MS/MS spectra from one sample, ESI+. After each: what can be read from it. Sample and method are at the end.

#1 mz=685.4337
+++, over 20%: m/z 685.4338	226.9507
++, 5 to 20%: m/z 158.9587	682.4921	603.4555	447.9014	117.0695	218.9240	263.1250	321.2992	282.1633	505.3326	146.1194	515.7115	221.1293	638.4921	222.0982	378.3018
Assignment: Composition C42H63NaO4P+; not identified further. This ion alone may not settle the call. RT = 664 s

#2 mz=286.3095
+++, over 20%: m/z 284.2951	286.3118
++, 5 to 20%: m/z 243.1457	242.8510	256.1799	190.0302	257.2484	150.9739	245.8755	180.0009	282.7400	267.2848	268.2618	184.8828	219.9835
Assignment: Composition C18H40NO+; not identified further. A better scan would help confirm this. RT = 654 s

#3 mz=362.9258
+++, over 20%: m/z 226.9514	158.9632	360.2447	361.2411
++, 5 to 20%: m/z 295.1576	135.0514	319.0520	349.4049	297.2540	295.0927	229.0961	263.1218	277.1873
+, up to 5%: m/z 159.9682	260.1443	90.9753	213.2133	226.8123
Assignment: Likely inorganic or metal-containing ion. A better scan would help confirm this. Estimated probability 0.55. RT = 669 s

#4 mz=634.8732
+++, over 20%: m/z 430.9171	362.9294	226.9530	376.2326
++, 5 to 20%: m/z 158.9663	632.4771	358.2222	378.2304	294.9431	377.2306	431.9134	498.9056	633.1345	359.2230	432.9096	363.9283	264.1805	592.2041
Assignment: Likely inorganic or metal-containing ion. A better scan would help confirm this. Estimated probability 0.78. RT = 673 s

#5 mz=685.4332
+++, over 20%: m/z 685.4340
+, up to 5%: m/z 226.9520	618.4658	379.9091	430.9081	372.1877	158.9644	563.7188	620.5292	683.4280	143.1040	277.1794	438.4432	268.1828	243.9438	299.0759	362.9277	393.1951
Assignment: Best ion formula, uncertain: C42H63NaO4P+. This ion alone may not settle the call. RT = 726 s

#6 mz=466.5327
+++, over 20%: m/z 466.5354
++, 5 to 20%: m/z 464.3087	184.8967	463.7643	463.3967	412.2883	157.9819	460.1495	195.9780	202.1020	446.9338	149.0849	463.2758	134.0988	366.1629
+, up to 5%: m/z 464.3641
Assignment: Best ion formula, uncertain: C32H68N+. A better scan would help confirm this. RT = 618 s

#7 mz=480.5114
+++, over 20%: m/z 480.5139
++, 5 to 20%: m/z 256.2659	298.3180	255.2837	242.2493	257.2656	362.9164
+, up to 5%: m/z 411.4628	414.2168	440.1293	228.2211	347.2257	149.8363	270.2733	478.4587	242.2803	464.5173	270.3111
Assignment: Best ion formula, uncertain: C32H66NO+. RT = 728 s

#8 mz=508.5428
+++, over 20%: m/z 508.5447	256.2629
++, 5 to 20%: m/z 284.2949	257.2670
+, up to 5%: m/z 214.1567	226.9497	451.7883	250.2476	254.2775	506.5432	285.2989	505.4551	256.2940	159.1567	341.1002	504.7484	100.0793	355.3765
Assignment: Best ion formula, uncertain: C34H70NO+. A better scan would help confirm this. RT = 722 s

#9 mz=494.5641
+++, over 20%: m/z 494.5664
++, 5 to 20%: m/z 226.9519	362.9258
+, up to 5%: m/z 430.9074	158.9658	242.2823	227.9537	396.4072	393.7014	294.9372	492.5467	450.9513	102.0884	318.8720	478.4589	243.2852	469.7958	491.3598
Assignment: Best ion formula, uncertain: C34H72N+. May be an in-source fragment. RT = 718 s

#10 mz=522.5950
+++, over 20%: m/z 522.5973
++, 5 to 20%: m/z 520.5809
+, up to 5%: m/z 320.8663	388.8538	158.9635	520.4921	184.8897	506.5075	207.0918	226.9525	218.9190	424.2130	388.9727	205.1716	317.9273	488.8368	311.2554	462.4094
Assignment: Best ion formula, uncertain: C36H76N+. A better scan would help confirm this. RT = 644 s

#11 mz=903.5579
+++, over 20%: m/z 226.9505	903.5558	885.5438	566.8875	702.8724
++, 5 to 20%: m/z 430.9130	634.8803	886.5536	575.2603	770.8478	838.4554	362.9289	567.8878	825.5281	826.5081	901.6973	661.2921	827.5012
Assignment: Best ion formula, uncertain: C55H75N4O7+. A better scan would help confirm this. Some main peaks are unassigned, so the spectrum may be mixed. RT = 724 s

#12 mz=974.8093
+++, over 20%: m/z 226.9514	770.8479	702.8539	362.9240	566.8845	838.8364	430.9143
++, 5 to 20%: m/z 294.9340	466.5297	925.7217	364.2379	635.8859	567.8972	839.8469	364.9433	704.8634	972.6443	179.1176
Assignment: Best ion formula, uncertain: C63H108NO6+. A better scan would help confirm this. Some main peaks are unassigned, so the spectrum may be mixed. RT = 746 s

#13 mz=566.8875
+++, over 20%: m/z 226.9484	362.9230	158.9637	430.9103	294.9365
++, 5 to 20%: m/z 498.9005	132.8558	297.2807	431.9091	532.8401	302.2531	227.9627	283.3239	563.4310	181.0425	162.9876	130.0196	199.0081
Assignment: Likely inorganic or metal-containing ion. Estimated probability 0.80. RT = 732 s

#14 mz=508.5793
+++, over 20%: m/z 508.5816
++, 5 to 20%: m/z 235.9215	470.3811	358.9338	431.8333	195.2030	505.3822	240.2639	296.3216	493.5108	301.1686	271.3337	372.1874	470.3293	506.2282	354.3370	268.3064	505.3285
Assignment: Best ion formula, uncertain: C35H74N+. A better scan would help confirm this. RT = 690 s

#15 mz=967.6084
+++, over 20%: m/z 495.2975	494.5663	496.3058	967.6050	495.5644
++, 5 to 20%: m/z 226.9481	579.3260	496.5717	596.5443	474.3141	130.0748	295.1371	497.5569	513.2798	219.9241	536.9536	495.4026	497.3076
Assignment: Likely formula C29H45O3P ([2M+Na]+, ion C58H90NaO6P2+). Likely class: Benzene and substituted derivatives. This ion alone may not settle the call. Estimated probability 0.76. RT = 616 s

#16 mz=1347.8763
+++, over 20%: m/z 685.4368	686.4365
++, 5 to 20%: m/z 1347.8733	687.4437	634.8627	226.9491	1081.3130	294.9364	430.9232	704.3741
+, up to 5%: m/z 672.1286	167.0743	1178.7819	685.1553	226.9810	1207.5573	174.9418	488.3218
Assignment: Composition C84H126NaO8P2+; not identified further. This ion alone may not settle the call. Some main peaks are unassigned, so the spectrum may be mixed. RT = 731 s

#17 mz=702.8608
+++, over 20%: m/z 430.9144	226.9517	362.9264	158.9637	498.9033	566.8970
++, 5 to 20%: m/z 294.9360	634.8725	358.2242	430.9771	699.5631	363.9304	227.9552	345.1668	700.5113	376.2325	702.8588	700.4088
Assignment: Reads as salt cluster ion (C10H6O16F6Na9+). Estimated probability 0.91. RT = 720 s

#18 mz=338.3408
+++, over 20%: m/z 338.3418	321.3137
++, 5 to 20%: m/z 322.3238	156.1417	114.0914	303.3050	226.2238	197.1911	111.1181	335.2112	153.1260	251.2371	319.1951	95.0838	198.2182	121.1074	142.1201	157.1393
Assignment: Likely the lipid FA 22:1 amide (C22H43NO, [M+H]+). Estimated probability 0.90. RT = 620 s.
Annotated peaks: 95.0838 = C7H11+; 111.1181 = C8H15+; 114.0914 = C6H12NO+; 153.1260 = C10H17O+ (loss of C12H27N); 197.1911 = C13H25O+ (loss of C9H19N); 251.2371 = C17H31O+ (loss of C5H13N); 303.3050 = C22H39+ (loss of H2O + NH3); 321.3137 = C22H41O+ (loss of NH3); 338.3418 = C22H44NO+ precursor

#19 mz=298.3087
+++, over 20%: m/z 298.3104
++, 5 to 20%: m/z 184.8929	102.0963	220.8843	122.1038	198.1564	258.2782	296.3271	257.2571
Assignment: Best ion formula, uncertain: C19H40NO+. A better scan would help confirm this. RT = 637 s

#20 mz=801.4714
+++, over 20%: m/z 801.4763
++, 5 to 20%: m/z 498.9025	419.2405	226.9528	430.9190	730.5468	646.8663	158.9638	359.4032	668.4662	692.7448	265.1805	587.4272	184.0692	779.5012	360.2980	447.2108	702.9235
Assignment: Best ion formula, uncertain: C43H70NaO12+. A better scan would help confirm this. RT = 630 s

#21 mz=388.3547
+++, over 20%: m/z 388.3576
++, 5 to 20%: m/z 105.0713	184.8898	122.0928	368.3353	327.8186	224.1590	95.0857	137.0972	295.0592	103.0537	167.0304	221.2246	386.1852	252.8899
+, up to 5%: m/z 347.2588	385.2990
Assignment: Best ion formula, uncertain: C24H47NNaO+. This ion alone may not settle the call. RT = 637 s

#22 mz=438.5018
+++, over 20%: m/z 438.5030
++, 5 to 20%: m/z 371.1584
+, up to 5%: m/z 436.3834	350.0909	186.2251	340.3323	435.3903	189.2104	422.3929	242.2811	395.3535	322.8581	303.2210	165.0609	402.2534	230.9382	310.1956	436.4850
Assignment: Best ion formula, uncertain: C30H64N+. A better scan would help confirm this. RT = 682 s

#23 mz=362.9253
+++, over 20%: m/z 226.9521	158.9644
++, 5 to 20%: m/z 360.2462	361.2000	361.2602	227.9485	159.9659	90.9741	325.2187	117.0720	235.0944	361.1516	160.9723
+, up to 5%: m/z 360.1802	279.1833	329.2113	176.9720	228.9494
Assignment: Likely inorganic or metal-containing ion. Estimated probability 0.80. RT = 731 s

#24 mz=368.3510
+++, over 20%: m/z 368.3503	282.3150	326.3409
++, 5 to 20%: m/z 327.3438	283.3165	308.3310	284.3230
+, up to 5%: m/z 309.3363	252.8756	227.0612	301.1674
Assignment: Best ion formula, uncertain: C23H46NO2+. Estimated probability 0.79. RT = 681 s.
Annotated peaks: 282.3150 = C19H40N+ (loss of C4H6O2); 308.3310 = C21H42N+ (loss of C2H4O2); 326.3409 = C21H44NO+ (loss of C2H2O); 368.3503 = C23H46NO2+ precursor

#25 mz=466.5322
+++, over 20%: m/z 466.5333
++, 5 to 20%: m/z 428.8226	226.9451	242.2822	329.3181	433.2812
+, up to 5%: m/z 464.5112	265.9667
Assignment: Best ion formula, uncertain: C32H68N+. A better scan would help confirm this. RT = 716 s

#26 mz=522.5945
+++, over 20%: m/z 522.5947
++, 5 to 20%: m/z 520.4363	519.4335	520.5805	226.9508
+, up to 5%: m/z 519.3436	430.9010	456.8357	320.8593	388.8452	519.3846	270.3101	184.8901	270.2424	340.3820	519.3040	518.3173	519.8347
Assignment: Best ion formula, uncertain: C36H76N+. A better scan would help confirm this. RT = 706 s

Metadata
Species: Cyanobacteria
MS platform: maXis
Preparation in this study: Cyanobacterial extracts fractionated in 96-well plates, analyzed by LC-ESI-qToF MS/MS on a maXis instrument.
Method: LC-ESI-qToF MS/MS, maXis
Data set: Cyanobacteria
MassIVE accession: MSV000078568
